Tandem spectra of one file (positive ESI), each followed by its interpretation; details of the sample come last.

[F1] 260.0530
big peaks [over 50%]: 84.081 [C5H10N+ (loss of CH5O8P)],114.066
mid-size peaks [10 to 50%]: 70.065 [C4H8N+ (loss of C2H7O8P)],72.081 [C4H10N+ (loss of C2H5O8P)],80.948,84.045 [C4H6NO+ (loss of C2H9O7P)],85.029 [C4H5O2+ (loss of C2H10NO6P)],86.097 [C5H12N+ (loss of CH3O8P)],116.071 [C5H10NO2+ (loss of CH5O6P)],118.086 [C5H12NO2+ (loss of CH3O6P)],129.103,130.050 [C5H8NO3+ (loss of CH7O5P)],130.087 [C6H12NO2+ (loss of H3O6P)],134.045 [C4H8NO4+ (loss of C2H7O4P)],144.077,146.093,147.113,213.124,215.139,216.123,244.118,260.053 [C6H15NO8P+ precursor]
Annotation?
Best ion formula, uncertain: C6H15NO8P+. This spectrum alone may not be enough to confirm it. Confidence 0.76. Eluted at 17 s.
Possible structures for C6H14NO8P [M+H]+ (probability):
- glycero-3-phosphoserine, NC(COP(=O)(O)OCC(O)CO)C(=O)O 0.52
- NC(COP(=O)(O)OC(CO)CO)C(=O)O 0.03
- something else 0.45

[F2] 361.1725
big peaks [over 50%]: 72.081 [C4H10N+],118.086 [C5H12NO2+],201.124 [C9H17N2O3+ (loss of C5H8N2O4)]
mid-size peaks [10 to 50%]: 84.044 [C4H6NO+],84.081 [C5H10N+],86.096 [C5H12N+],88.039 [C3H6NO2+],102.055 [C4H8NO2+],120.066 [C4H10NO3+],133.061 [C4H9N2O3+],141.103 [C7H13N2O+],181.061 [C8H9N2O3+ (loss of C6H16N2O4)],183.113 [C9H15N2O2+ (loss of C5H10N2O5)],199.072 [C8H11N2O4+ (loss of C6H14N2O3)],215.139 [C10H19N2O3+ (loss of C4H6N2O4)],217.082 [C8H13N2O5+ (loss of C6H12N2O2)],226.082 [C9H12N3O4+ (loss of C5H13NO3)],229.118 [C10H17N2O4+ (loss of C4H8N2O3)],245.077 [C9H13N2O6+ (loss of C5H12N2O)],280.129 [C13H18N3O4+ (loss of CH7NO3)]
small peaks [up to 10%]: 156.102 [C8H14NO2+],197.129 [C10H17N2O2+ (loss of C4H8N2O5)]
What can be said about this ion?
Likely formula C14H24N4O7 ([M+H]+, ion C14H25N4O7+). Confidence 0.94. Eluted at 27 s.
Possible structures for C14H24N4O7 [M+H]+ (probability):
- Glu-Val-Asn, CC(C)C(NC(=O)C(N)CCC(=O)O)C(=O)NC(CC(N)=O)C(=O)O 0.09
- Glu-Asn-Val, CC(C)C(NC(=O)C(CC(N)=O)NC(=O)C(N)CCC(=O)O)C(=O)O 0.03
- something else 0.88

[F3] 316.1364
big peaks [over 50%]: 316.137 [C12H23NNaO7+ precursor]
mid-size peaks [10 to 50%]: 70.065 [C4H8N+],72.081 [C4H10N+],84.081 [C5H10N+],86.097 [C5H12N+],90.055 [C3H8NO2+],132.102 [C6H14NO2+ (loss of C6H9NaO5)],143.032 [C4H8NaO4+ (loss of C8H15NO3)],158.092,183.113,196.095 [C8H15NNaO3+ (loss of C4H8O4)]
small peaks [up to 10%]: 84.045 [C4H6NO+],116.071 [C5H10NO2+],129.103,142.087 [C7H12NO2+ (loss of C5H11NaO5)],154.084 [C6H13NNaO2+ (loss of C6H10O5)],186.088,201.061,201.124,227.114,236.126 [C11H19NNaO3+ (loss of CH4O4)],298.127 [C12H21NNaO6+ (loss of H2O)]
Which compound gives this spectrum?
Likely formula C12H23NO7 ([M+Na]+, ion C12H23NNaO7+). Class: Carboxylic acids and derivatives. This scan alone may not settle the call. Confidence 0.93. Eluted at 22 s.
Possible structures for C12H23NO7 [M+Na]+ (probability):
- CC(C)CC(NC(C=O)C(O)C(O)C(O)CO)C(=O)O 0.08
- CCC(C)C(NC(C=O)C(O)C(O)C(O)CO)C(=O)O (in silico) 0.07
- something else 0.85

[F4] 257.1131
big peaks [over 50%]: 84.081 [C5H10N+ (loss of C6H7NO5)],257.113 [C11H17N2O5+ precursor]
mid-size peaks [10 to 50%]: 70.065 [C4H8N+ (loss of C7H9NO5)],84.044 [C4H6NO+ (loss of C7H11NO4)],112.051,114.055 [C5H8NO2+ (loss of C6H9NO3)],114.066,123.055 [C6H7N2O+ (loss of C5H10O4)],126.055 [C6H8NO2+ (loss of C5H9NO3)],126.066,130.087 [C6H12NO2+ (loss of C5H5NO3)],141.066 [C6H9N2O2+ (loss of C5H8O3)],155.082 [C7H11N2O2+ (loss of C4H6O3)],168.077,194.118,213.124 [C10H17N2O3+ (loss of CO2)],239.103 [C11H15N2O4+ (loss of H2O)]
small peaks [up to 10%]: 110.071,128.071 [C6H10NO2+ (loss of C5H7NO3)],140.082,195.113 [C10H15N2O2+ (loss of CH2O3)],240.086 [C11H14NO5+ (loss of NH3)]
Identity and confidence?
Best ion formula, uncertain: C11H17N2O5+. Confidence 0.59. Eluted at 20 s.
Possible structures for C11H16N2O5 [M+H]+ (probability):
- O=C(O)C1CCCN1C(=O)C1CCCN1C(=O)O 0.37
- something else 0.63

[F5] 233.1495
big peaks [over 50%]: 74.060 [C3H8NO+ (loss of C7H13NO3)]
mid-size peaks [10 to 50%]: 86.096 [C5H12N+ (loss of C5H9NO4)],132.102 [C6H14NO2+ (loss of C4H7NO2)],187.144 [C9H19N2O2+ (loss of CH2O2)],233.150 [C10H21N2O4+ precursor]
small peaks [up to 10%]: 56.050 [C3H6N+ (loss of C7H15NO4)],58.066,75.064,101.071 [C4H9N2O+ (loss of C6H12O3)],215.139 [C10H19N2O3+ (loss of H2O)]
Which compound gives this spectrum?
Likely formula C10H20N2O4 ([M+H]+, ion C10H21N2O4+). Class: Carboxylic acids and derivatives. Confidence 0.99. Eluted at 32 s.
Possible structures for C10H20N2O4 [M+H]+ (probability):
- Threonylleucine, CC(C)CC(NC(=O)C(N)C(C)O)C(=O)O 0.30
- Thr-Ile, CCC(C)C(NC(=O)C(N)C(C)O)C(=O)O 0.10
- something else 0.60

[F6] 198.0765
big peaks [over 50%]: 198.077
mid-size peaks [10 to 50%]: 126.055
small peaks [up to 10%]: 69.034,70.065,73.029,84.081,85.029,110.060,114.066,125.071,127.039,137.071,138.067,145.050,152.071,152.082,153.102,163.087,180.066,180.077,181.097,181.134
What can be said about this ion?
Mass differences fit H2O to 180.066, CH2O2 to 152.071. Fragments with one fitting formula: 152.082 C7H10N3O+, 152.071 C8H10NO2+, 145.050 C6H9O4+, 138.067 C6H8N3O+, 137.071 C7H9N2O+, 127.039 C6H7O3+, 126.055 C6H8NO2+, 125.071 C6H9N2O+, 110.060 C6H8NO+, 85.029 C4H5O2+, 84.081 C5H10N+, 73.029 C3H5O2+, 70.065 C4H8N+, 69.034 C4H5O+. No confident formula. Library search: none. Eluted at 24 s.

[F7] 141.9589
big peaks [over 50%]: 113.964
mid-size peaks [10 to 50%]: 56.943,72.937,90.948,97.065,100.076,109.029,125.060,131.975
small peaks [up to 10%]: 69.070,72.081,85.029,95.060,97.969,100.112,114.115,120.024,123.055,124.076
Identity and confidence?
Likely inorganic or metal-containing ion. Confidence 0.80. Eluted at 30 s.

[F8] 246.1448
big peaks [over 50%]: 87.055 [C3H7N2O+ (loss of C7H13NO3)],141.103 [C7H13N2O+ (loss of C3H7NO3)],166.086 [C9H12NO2+ (loss of CH8N2O2)],187.108 [C8H15N2O3+ (loss of C2H5NO)],212.092
mid-size peaks [10 to 50%]: 69.070 [C5H9+ (loss of C5H11N3O4)],86.096 [C5H12N+ (loss of C5H8N2O4)],98.024 [C4H4NO2+ (loss of C6H16N2O2)],110.024 [C5H4NO2+ (loss of C5H16N2O2)],116.071 [C5H10NO2+ (loss of C5H10N2O2)],124.040 [C6H6NO2+ (loss of C4H14N2O2)],132.102 [C6H14NO2+ (loss of C4H6N2O2)],155.118 [C8H15N2O+ (loss of C2H5NO3)],183.113 [C9H15N2O2+ (loss of CH5NO2)],200.129,200.140 [C9H18N3O2+ (loss of CH2O2)],213.095,229.118 [C10H17N2O4+ (loss of NH3)],246.145 [C10H20N3O4+ precursor]
small peaks [up to 10%]: 85.040 [C3H5N2O+ (loss of C7H15NO3)],114.066 [C4H8N3O+ (loss of C6H12O3)],167.090
Best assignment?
Likely formula C10H19N3O4 ([M+H]+, ion C10H20N3O4+). Class: Carboxylic acids and derivatives. Confidence 0.98. Eluted at 32 s.
Possible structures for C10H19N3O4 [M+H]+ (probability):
- Asparaginyl-Isoleucine, CCC(C)C(NC(=O)C(N)CC(N)=O)C(=O)O 0.18
- Asn-Leu, CC(C)CC(NC(=O)C(N)CC(N)=O)C(=O)O 0.04
- something else 0.78

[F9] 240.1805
big peaks [over 50%]: 89.060 [C4H9O2+ (loss of C6H17NO3)],195.123 [C8H19O5+ (loss of C2H7N)]
mid-size peaks [10 to 50%]: 70.065,84.081,133.086,152.071,222.113,225.160
small peaks [up to 10%]: 73.029 [C3H5O2+ (loss of C7H21NO3)],83.061,107.070 [C4H11O3+ (loss of C6H15NO2)],111.055,120.081,134.097,151.097 [C6H15O4+ (loss of C4H11NO)],177.112 [C8H17O4+ (loss of C2H9NO)],194.082,194.118,196.126,210.088,223.108,224.091
What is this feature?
Likely formula C10H22O5 ([M+NH4]+, ion C10H26NO5+). Confidence 0.78. Eluted at 34 s.
Possible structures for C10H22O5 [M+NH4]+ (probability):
- 3,6,9,12-Tetraoxatetradecan-1-ol, CCOCCOCCOCCOCCO 0.32
- something else 0.68

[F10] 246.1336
big peaks [over 50%]: 183.113,200.129 [C10H18NO3+ (loss of CH2O2)],229.118
mid-size peaks [10 to 50%]: 72.081 [C4H10N+ (loss of C7H10O5)],84.045 [C4H6NO+ (loss of C7H14O4)],86.097 [C5H12N+ (loss of C6H8O5)],102.055 [C4H8NO2+ (loss of C7H12O3)],118.086 [C5H12NO2+ (loss of C6H8O3)],131.058,182.118 [C10H16NO2+ (loss of CH2O2 + H2O)],228.123 [C11H18NO4+ (loss of H2O)],246.134 [C11H20NO5+ precursor]
small peaks [up to 10%]: 70.065 [C4H8N+ (loss of C7H12O5)],84.081 [C5H10N+ (loss of C6H10O5)],87.032,99.044 [C5H7O2+ (loss of C6H13NO3)],138.092 [C8H12NO+ (loss of C3H8O4)],184.117,201.132,211.108,218.139 [C10H20NO4+ (loss of CO)],230.122
Best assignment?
Ion formula C11H20NO5+; adduct and structure open. Class: Carboxylic acids and derivatives. Confidence 0.95. Eluted at 23 s.

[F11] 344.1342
big peaks [over 50%]: 308.113 [C15H18NO6+ (loss of 2 H2O)],326.123 [C15H20NO7+ (loss of H2O)]
mid-size peaks [10 to 50%]: 84.081 [C5H10N+],86.097 [C5H12N+],97.028 [C5H5O2+],123.044 [C7H7O2+],127.039 [C6H7O3+],129.103,132.102 [C6H14NO2+],136.076 [C8H10NO+],144.066 [C6H10NO3+],148.076 [C9H10NO+ (loss of C6H12O7)],165.055 [C9H9O3+ (loss of C6H13NO5)],182.082 [C9H12NO3+ (loss of C6H10O5)],194.082 [C10H12NO3+ (loss of C5H10O5)],260.092 [C14H14NO4+ (loss of CH8O4)],280.118 [C14H18NO5+ (loss of CH2O2 + H2O)],309.117,327.127
small peaks [up to 10%]: 70.065 [C4H8N+],107.049 [C7H7O+],119.049 [C8H7O+]
Which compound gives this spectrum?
Likely N-Fructosyl tyrosine, O=C(O)C(Cc1ccc(O)cc1)NCC1(O)OC(CO)C(O)C1O or a close isomer (C15H21NO8, [M+H]+). Class: Carboxylic acids and derivatives. Confidence 0.80. Eluted at 22 s.
Possible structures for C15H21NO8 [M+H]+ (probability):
- N-(1-deoxy-fructopyranos-1-yl)-tyrosine betaine, O=C(O)C(Cc1ccc(O)cc1)NCC1(O)OCC(O)C(O)C1O 0.18
- N-Fructosyl tyrosine, O=C(O)C(Cc1ccc(O)cc1)NCC1(O)OC(CO)C(O)C1O 0.17
- O=C(O)C(Cc1ccc(O)cc1)NCC(=O)C(O)C(O)C(O)CO 0.03
- something else 0.62

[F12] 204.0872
big peaks [over 50%]: 86.097 [C5H12N+ (loss of C3H2O5)],130.050 [C5H8NO3+ (loss of C3H6O2)],158.118
mid-size peaks [10 to 50%]: 60.045 [C2H6NO+ (loss of C6H8O4)],70.065 [C4H8N+ (loss of C4H6O5)],81.034 [C5H5O+ (loss of C3H9NO4)],84.045 [C4H6NO+ (loss of C4H8O4)],84.081 [C5H10N+ (loss of C3H4O5)],88.039 [C3H6NO2+ (loss of C5H8O3)],100.076 [C5H10NO+ (loss of C3H4O4)],102.055 [C4H8NO2+ (loss of C4H6O3)],112.112,116.071 [C5H10NO2+ (loss of C3H4O3)],144.066 [C6H10NO3+ (loss of C2H4O2)],144.102,148.061 [C5H10NO4+ (loss of C3H4O)],158.081 [C7H12NO3+ (loss of CH2O2)]
small peaks [up to 10%]: 98.060 [C5H8NO+ (loss of C3H6O4)],118.087 [C5H12NO2+ (loss of C3H2O3)],140.071 [C7H10NO2+ (loss of CH2O2 + H2O)],159.113,186.076 [C8H12NO4+ (loss of H2O)]
Annotation?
[M+H]+ of C8H13NO5; a weak lead is 2-(propanoylamino)pentanedioic acid, CCC(=O)NC(CCC(=O)O)C(=O)O or something close to it. Class: Carboxylic acids and derivatives. Confidence 0.57. Eluted at 26 s.
Possible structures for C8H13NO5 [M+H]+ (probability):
- 2-(propanoylamino)pentanedioic acid, CCC(=O)NC(CCC(=O)O)C(=O)O 0.41
- something else 0.59

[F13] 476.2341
big peaks [over 50%]: 113.060 [C6H9O2+],143.071 [C7H11O3+]
mid-size peaks [10 to 50%]: 85.029 [C4H5O2+],87.044 [C4H7O2+],97.028 [C5H5O2+],101.060 [C5H9O2+],129.102,155.070 [C8H11O3+],185.081 [C9H13O4+]
small peaks [up to 10%]: 59.050 [C3H7O+],81.034 [C5H5O+],84.081,99.044 [C5H7O2+],103.039 [C4H7O3+],127.039 [C6H7O3+],127.076 [C7H11O2+],139.076 [C8H11O2+],144.074,161.081 [C7H13O4+],167.070 [C9H11O3+],186.085,203.092 [C9H15O5+]
What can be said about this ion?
Likely formula C18H34O13 ([M+NH4]+, ion C18H38NO13+). Confidence 0.88. Eluted at 28 s.

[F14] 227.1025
big peaks [over 50%]: 70.065 [C4H8N+ (loss of C6H7NO4)],116.071 [C5H10NO2+ (loss of C5H5NO2)],209.092 [C10H13N2O3+ (loss of H2O)]
mid-size peaks [10 to 50%]: 84.045 [C4H6NO+ (loss of C6H9NO3)],84.081 [C5H10N+ (loss of C5H5NO4)],113.964,181.097 [C9H13N2O2+ (loss of CH2O2)],181.134,227.103 [C10H15N2O4+ precursor]
small peaks [up to 10%]: 71.069,86.097 [C5H12N+ (loss of C5H3NO4)],87.044 [C4H7O2+ (loss of C6H8N2O2)],103.039 [C4H7O3+ (loss of C6H8N2O)],117.074,120.081 [C8H10N+ (loss of C2H5NO4)],141.103 [C7H13N2O+ (loss of C3H2O3)],163.096,165.055 [C9H9O3+ (loss of CH6N2O)],182.101,201.124,209.129,210.096
Identity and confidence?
Likely Cyclo(Pro-Glu), O=C(O)CCC1NC(=O)C2CCCN2C1=O or a close isomer (C10H14N2O4, [M+H]+). Class: Carboxylic acids and derivatives. Confidence 0.70. Eluted at 35 s.
Possible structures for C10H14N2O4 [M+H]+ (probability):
- Cyclo(Pro-Glu), O=C(O)CCC1NC(=O)C2CCCN2C1=O 0.70
- something else 0.30

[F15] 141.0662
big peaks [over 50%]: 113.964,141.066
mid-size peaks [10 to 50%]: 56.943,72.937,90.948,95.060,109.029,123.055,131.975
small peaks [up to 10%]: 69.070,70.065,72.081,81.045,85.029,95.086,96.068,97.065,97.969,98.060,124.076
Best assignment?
Best ion formula, uncertain: C6H9N2O2+. Much of the strong signal is not assigned to this ion. Eluted at 26 s.

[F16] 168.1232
big peaks [over 50%]: 89.060 [C4H9O2+ (loss of C2H9NO2)]
mid-size peaks [10 to 50%]: 109.076,133.086 [C6H13O3+ (loss of H2O + NH3)],151.087,151.097 [C6H15O4+ (loss of NH3)]
small peaks [up to 10%]: 70.065,83.049 [C5H7O+ (loss of CH11NO3)],90.063,95.060,107.070,124.076,125.071,126.055,127.076,128.020,130.982,140.071,144.998,149.108,150.055,150.092,152.071
Identity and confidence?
[M+NH4]+ of C6H14O4; best candidate, uncertain: Triethylene glycol, OCCOCCOCCO. Confidence 0.70. Eluted at 24 s.
Possible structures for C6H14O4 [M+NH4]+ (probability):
- Triethylene glycol, OCCOCCOCCO 0.70
- something else 0.30

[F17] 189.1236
big peaks [over 50%]: 130.050 [C5H8NO3+ (loss of C3H9N)]
mid-size peaks [10 to 50%]: 72.081 [C4H10N+ (loss of C4H7NO3)],84.044 [C4H6NO+ (loss of C4H11NO2)],84.081 [C5H10N+ (loss of C3H7NO3)],102.055 [C4H8NO2+ (loss of C4H9NO)],118.086 [C5H12NO2+ (loss of C3H5NO)],126.092 [C7H12NO+ (loss of CH5NO2)],130.087 [C6H12NO2+ (loss of C2H5NO)],143.118 [C7H15N2O+ (loss of CH2O2)],148.061
small peaks [up to 10%]: 101.060,102.091 [C5H12NO+ (loss of C3H5NO2)],112.076,131.053,131.090,144.066 [C6H10NO3+ (loss of C2H7N)],144.102 [C7H14NO2+ (loss of CH3NO)],154.050,172.060,172.097 [C8H14NO3+ (loss of NH3)],189.124 [C8H17N2O3+ precursor]
Identity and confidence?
Likely formula C8H16N2O3 ([M+H]+, ion C8H17N2O3+). Confidence 0.76. Eluted at 20 s.

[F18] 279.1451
big peaks [over 50%]: 70.065 [C4H8N+],84.081 [C5H10N+ (loss of C8H9N3O3)],85.028 [C4H5O2+ (loss of C9H14N4O)],97.028 [C5H5O2+ (loss of C8H14N4O)],104.053,113.060 [C6H9O2+ (loss of C7H10N4O)],116.071 [C5H10NO2+ (loss of C8H9N3O)],120.081 [C8H10N+ (loss of C5H9N3O3)],130.087 [C6H12NO2+ (loss of C7H7N3O)],133.032,143.070 [C7H11O3+ (loss of C6H8N4)],150.059,262.129
mid-size peaks [10 to 50%]: 81.034 [C5H5O+ (loss of C8H14N4O2)],84.044 [C4H6NO+ (loss of C9H13N3O2)],87.044 [C4H7O2+ (loss of C9H12N4O)],101.060 [C5H9O2+ (loss of C8H10N4O)],158.060 [C10H8NO+ (loss of C3H11N3O2)],168.113 [C8H14N3O+ (loss of C5H5NO2)],214.144,242.139,260.149
What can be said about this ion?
Best ion formula, uncertain: C13H19N4O3+. Another ion of the same compound would help confirm this. Confidence 0.65. Eluted at 29 s.

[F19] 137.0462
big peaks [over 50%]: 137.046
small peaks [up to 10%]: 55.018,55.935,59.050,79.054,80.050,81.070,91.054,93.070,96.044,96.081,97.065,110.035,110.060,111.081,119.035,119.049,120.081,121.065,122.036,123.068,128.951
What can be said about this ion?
Best ion formula, uncertain: C5H5N4O+. This scan alone may not settle the call. Eluted at 29 s.

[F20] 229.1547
big peaks [over 50%]: 229.155 [C11H21N2O3+ precursor]
mid-size peaks [10 to 50%]: 70.065 [C4H8N+ (loss of C7H13NO3)],142.087 [C7H12NO2+ (loss of C4H9NO)]
small peaks [up to 10%]: 60.081 [C3H10N+ (loss of C8H11NO3)],72.081 [C4H10N+ (loss of C7H11NO3)],81.034 [C5H5O+ (loss of C6H16N2O2)],84.045 [C4H6NO+ (loss of C7H15NO2)],84.081 [C5H10N+ (loss of C6H11NO3)],86.097 [C5H12N+ (loss of C6H9NO3)],114.055 [C5H8NO2+ (loss of C6H13NO)],114.092 [C6H12NO+ (loss of C5H9NO2)],115.087 [C5H11N2O+ (loss of C6H10O2)],116.071 [C5H10NO2+ (loss of C6H11NO)],118.086 [C5H12NO2+ (loss of C6H9NO)],124.076 [C7H10NO+ (loss of C4H11NO2)],132.012,151.123 [C9H15N2+ (loss of C2H6O3)],159.076 [C6H11N2O3+ (loss of C5H10)],183.113 [C9H15N2O2+ (loss of C2H6O)],184.108,211.108,211.144 [C11H19N2O2+ (loss of H2O)]
What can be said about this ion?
Ion formula C11H21N2O3+; adduct and structure open. This scan alone may not settle the call. Confidence 0.95. Eluted at 24 s.

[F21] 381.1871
big peaks [over 50%]: 74.060 [C3H8NO+],98.060 [C5H8NO+],116.071 [C5H10NO2+],219.134 [C9H19N2O4+ (loss of C6H10O5)],243.134 [C11H19N2O4+ (loss of C4H10O5)],261.145 [C11H21N2O5+ (loss of C4H8O4)]
mid-size peaks [10 to 50%]: 58.066 [C3H8N+],70.065 [C4H8N+],72.081 [C4H10N+],84.081 [C5H10N+],85.029 [C4H5O2+],86.060 [C4H8NO+],86.097 [C5H12N+],114.092 [C6H12NO+],118.086 [C5H12NO2+],120.081 [C8H10N+],173.129 [C8H17N2O2+],197.129 [C10H17N2O2+ (loss of C5H12O7)],201.124 [C9H17N2O3+ (loss of C6H12O6)],215.139 [C10H19N2O3+ (loss of C5H10O6)],262.148,297.144 [C14H21N2O5+ (loss of CH8O4)]
What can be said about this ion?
Likely formula C15H28N2O9 ([M+H]+, ion C15H29N2O9+). Confidence 0.84. Eluted at 35 s.

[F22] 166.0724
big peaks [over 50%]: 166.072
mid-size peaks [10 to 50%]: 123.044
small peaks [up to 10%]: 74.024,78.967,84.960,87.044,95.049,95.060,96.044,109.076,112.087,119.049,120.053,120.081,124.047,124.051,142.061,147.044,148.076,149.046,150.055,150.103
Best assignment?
Likely formula C6H7N5O ([M+H]+, ion C6H8N5O+). Eluted at 20 s.

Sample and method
Organism or sample type: Homo sapiens
MS platform: Q Exactive
Study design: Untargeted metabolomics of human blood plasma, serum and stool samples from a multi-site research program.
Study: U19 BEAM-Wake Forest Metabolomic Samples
Tags: Serum, Plasma, Fecal
